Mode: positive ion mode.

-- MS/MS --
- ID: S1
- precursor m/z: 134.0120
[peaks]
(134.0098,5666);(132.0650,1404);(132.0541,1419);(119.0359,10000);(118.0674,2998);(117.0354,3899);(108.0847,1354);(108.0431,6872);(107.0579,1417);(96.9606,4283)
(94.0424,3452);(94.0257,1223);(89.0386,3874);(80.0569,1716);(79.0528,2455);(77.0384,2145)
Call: Not annotated. It comes off at 120 s.

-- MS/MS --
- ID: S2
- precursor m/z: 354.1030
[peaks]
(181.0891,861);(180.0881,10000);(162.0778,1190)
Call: Formula candidates: C17H16N5O2S+ (100% of fragment height). Top candidate: [M+H]+ of C17H15N5O2S. Assuming C17H16N5O2S+: fragment formulas: 180.0881 C7H10N5O+, 162.0778 C7H8N5+. It comes off at 121 s.

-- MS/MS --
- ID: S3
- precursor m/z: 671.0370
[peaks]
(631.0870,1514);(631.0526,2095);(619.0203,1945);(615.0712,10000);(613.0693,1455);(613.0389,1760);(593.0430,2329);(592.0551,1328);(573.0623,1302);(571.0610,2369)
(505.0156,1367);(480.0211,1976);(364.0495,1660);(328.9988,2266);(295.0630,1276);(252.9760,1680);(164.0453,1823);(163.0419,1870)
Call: Unknown. It comes off at 121 s.

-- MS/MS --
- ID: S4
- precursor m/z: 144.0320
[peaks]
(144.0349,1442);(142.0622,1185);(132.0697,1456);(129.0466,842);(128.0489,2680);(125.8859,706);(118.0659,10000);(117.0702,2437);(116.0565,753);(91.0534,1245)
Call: Unassigned. It comes off at 121 s.

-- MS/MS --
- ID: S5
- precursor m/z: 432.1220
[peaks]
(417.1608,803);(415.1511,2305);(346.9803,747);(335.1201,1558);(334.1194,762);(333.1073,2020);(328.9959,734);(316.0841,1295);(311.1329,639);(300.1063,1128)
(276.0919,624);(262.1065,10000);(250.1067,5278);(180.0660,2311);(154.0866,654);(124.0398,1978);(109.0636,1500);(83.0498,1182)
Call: Fragments with one fitting formula: 154.0866 C8H12NO2+, 124.0398 C6H6NO2+, 83.0498 C5H7O+. It comes off at 123 s.

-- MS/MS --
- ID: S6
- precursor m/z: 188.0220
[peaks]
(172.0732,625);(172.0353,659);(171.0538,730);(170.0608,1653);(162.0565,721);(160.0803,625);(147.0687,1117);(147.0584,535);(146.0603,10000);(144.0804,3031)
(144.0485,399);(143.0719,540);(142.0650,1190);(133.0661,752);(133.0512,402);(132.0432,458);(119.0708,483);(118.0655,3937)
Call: No annotation. It comes off at 124 s.

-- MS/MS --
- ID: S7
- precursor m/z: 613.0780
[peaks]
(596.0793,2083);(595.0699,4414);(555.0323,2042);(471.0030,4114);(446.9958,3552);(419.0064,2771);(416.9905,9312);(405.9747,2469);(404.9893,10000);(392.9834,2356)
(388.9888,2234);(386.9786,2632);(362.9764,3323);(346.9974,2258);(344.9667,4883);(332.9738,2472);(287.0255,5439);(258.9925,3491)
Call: Formula candidates: C20H22FN2O19+ (96% of fragment height); C29H24BrF2N2O6+ (96% of fragment height); C24H20ClF2N4O11+ (96% of fragment height). It comes off at 126 s.

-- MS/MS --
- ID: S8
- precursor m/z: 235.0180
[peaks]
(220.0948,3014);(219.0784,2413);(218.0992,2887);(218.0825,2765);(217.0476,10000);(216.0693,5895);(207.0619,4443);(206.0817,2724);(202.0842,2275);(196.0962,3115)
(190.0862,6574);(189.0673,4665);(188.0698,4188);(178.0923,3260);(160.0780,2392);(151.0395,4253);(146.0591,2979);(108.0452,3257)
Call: Fragments with one fitting formula: 108.0452 C6H6NO+. It comes off at 127 s.

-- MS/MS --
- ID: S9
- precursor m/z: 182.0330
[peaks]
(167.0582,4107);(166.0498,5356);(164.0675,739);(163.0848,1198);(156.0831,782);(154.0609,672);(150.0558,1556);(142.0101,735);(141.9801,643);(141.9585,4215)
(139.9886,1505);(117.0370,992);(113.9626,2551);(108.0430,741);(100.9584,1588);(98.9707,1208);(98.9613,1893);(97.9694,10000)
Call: Reads as inorganic or metal-containing ion. It comes off at 130 s.

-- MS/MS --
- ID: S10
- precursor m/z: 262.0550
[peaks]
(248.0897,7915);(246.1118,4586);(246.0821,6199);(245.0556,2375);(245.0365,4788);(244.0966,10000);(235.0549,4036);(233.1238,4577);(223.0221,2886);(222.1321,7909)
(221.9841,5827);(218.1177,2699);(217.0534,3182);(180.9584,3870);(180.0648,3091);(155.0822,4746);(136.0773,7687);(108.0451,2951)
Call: Fragments with one fitting formula: 108.0451 C6H6NO+. It comes off at 130 s.

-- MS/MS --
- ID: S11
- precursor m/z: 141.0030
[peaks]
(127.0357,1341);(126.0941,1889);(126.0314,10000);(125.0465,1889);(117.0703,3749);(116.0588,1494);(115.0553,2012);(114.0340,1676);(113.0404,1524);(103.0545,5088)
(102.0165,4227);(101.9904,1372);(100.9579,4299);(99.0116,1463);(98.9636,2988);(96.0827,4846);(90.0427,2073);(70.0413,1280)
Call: Unassigned. It comes off at 130 s.

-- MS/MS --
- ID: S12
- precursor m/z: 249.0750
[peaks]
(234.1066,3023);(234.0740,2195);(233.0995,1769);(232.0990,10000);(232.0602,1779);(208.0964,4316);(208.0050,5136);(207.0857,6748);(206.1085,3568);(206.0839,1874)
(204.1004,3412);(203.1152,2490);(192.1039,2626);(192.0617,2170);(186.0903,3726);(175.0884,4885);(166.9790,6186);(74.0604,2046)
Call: Fragments with one fitting formula: 74.0604 C3H8NO+. It comes off at 131 s.

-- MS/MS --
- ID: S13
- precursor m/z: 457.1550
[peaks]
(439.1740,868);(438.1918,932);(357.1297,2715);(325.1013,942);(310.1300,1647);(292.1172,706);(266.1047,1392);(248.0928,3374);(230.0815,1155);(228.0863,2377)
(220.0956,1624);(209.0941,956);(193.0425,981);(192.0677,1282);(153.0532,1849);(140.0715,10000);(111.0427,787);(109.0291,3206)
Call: Fragments with one fitting formula: 140.0715 C7H10NO2+, 109.0291 C6H5O2+. It comes off at 132 s.

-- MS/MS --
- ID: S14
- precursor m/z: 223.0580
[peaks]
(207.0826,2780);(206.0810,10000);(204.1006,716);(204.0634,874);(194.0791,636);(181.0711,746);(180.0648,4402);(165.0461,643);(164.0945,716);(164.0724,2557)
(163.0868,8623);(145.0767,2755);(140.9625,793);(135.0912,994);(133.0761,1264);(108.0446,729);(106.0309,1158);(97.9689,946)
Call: No confident match or formula. It comes off at 132 s.

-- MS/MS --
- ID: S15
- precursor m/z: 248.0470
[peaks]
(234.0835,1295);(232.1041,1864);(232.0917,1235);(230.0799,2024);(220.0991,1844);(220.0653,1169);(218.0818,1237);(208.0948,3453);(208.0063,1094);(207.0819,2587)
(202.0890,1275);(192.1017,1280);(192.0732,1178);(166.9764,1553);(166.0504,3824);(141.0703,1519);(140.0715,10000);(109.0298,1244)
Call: Fragments with one fitting formula: 141.0703 C11H9+. It comes off at 134 s.

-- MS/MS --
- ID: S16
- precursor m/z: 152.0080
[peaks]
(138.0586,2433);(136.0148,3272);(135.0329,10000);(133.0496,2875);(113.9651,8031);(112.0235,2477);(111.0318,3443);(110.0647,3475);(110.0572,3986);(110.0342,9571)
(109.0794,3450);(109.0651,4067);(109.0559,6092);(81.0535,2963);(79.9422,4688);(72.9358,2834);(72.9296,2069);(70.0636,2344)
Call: No confident match or formula. It comes off at 137 s.

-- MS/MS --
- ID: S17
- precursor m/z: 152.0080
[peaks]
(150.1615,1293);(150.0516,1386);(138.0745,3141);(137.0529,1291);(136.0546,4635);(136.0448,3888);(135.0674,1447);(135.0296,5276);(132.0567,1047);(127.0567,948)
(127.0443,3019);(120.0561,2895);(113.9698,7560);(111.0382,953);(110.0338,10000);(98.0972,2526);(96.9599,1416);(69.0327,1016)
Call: No annotation. It comes off at 137 s.

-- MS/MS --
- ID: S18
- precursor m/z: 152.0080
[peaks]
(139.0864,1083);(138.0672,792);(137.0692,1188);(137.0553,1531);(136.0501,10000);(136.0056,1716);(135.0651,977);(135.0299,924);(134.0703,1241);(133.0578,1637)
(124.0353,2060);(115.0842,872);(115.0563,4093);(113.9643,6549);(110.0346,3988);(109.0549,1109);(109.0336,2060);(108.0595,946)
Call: No annotation. It comes off at 137 s.

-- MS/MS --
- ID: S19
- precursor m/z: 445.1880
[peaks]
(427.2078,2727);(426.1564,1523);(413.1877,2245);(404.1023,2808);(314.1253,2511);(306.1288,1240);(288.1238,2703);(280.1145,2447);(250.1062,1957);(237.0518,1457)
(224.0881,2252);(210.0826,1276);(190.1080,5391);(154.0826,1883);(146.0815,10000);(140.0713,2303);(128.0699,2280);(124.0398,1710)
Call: Fragments with one fitting formula: 146.0815 C6H12NO3+, 140.0713 C7H10NO2+, 124.0398 C6H6NO2+. It comes off at 138 s.

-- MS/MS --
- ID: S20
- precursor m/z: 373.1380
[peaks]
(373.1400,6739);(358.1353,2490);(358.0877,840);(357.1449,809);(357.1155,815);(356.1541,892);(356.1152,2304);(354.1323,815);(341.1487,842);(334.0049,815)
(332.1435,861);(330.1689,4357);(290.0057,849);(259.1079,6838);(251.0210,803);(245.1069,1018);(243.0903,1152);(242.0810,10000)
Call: Tentatively Regadenoson, CNC(=O)c1cnn(-c2nc(N)c3ncn(C4OC(CO)C(O)C4O)c3n2)c1 (C15H18N8O5, [M+H-H2O]+). It comes off at 138 s.
Chance of each structure for C15H18N8O5 [M+H-H2O]+: Regadenoson, CNC(=O)c1cnn(-c2nc(N)c3ncn(C4OC(CO)C(O)C4O)c3n2)c1: 0.56; other: 0.44

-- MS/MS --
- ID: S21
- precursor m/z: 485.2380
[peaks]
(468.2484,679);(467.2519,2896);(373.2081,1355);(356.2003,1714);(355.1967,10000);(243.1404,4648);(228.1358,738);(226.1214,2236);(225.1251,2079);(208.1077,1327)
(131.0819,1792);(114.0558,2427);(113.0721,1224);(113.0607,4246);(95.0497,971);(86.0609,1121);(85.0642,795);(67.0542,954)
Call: Fragments with one fitting formula: 131.0819 C5H11N2O2+, 114.0558 C5H8NO2+, 113.0607 C6H9O2+, 95.0497 C6H7O+, 86.0609 C4H8NO+, 67.0542 C5H7+. It comes off at 139 s.

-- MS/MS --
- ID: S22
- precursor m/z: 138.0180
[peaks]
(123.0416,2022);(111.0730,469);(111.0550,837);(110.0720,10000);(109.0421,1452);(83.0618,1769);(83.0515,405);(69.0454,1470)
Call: No annotation. It comes off at 139 s.

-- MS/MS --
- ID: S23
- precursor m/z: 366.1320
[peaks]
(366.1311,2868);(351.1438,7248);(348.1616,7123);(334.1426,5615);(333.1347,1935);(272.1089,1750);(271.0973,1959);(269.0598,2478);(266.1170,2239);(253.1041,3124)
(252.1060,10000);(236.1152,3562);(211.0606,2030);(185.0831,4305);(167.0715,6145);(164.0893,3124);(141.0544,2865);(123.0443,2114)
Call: Fragments with one fitting formula: 123.0443 C7H7O2+. It comes off at 141 s.

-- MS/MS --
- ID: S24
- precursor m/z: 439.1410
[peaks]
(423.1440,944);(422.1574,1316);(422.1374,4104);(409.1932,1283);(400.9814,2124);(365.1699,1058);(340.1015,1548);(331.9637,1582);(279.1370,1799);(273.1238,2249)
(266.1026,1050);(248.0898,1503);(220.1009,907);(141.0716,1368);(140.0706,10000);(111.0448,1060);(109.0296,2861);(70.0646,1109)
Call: Fragments with one fitting formula: 111.0448 C6H7O2+, 70.0646 C4H8N+. It comes off at 143 s.

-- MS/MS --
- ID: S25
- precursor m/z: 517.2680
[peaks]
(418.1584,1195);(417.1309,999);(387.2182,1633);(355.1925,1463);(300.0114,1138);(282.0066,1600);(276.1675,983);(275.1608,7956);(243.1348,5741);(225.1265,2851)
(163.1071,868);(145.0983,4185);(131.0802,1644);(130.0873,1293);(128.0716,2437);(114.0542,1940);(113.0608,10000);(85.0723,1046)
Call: Fragments with one fitting formula: 130.0873 C6H12NO2+, 128.0716 C6H10NO2+. It comes off at 144 s.

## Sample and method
Instrument: Xevo TQ MS
Run type: pooled QC
Title: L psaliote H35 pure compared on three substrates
Keywords: Hyperparasite fungi
